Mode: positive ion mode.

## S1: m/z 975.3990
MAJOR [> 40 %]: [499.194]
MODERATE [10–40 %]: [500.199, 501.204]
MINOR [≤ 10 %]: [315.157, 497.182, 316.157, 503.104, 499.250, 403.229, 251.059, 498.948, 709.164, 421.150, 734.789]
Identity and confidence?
Ion formula probably C50H64NaO18+. This ion alone may not settle the call. Retention 190 s.
Annotated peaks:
- 709.164 C33H34NaO16+

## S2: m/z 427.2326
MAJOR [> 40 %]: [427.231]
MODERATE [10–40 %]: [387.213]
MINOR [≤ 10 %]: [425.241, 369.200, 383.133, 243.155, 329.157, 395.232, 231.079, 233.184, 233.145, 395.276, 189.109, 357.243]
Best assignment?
Ion formula C20H36NaO8+; adduct and structure open. This ion alone may not settle the call. Retention 247 s.

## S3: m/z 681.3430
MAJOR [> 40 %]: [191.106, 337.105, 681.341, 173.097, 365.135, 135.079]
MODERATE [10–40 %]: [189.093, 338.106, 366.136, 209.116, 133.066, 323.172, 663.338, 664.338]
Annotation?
Ion formula probably C42H49O8+. Retention 336 s.
Candidates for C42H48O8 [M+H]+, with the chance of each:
- CC(C)(c1ccc(OCC2CO2)cc1)c1ccc(OCC2COC(COc3ccc(C(C)(C)c4ccc(OCC5CO5)cc4)cc3)CO2)cc1: 18%
- CCC(=O)OC(COc1ccc(C(C)(C)c2ccc(OCC3CO3)cc2)cc1)COc1ccc(C(C)(C)c2ccc(OCC3CO3)cc2)cc1 (in silico): 5%
- other: 77%
Annotated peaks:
- 681.341 C42H49O8+ (precursor)
- 365.135 C22H21O5+
- 337.105 C20H17O5+
- 323.172 C14H27O8+
- 209.116 C12H17O3+
- 191.106 C12H15O2+
- 173.097 C12H13O+
- 135.079 C9H11O+

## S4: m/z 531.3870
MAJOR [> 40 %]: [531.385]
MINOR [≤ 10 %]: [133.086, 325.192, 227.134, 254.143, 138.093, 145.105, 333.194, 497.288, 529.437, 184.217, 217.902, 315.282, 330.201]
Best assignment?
Ion formula probably C27H56NaO8+. This ion alone may not settle the call. Retention 401 s.

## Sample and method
Organism or sample type: Homo sapiens
Instrument: maXis
Preparation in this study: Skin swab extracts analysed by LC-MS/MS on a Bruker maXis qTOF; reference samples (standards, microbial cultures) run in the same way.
Material: skin swab
Title: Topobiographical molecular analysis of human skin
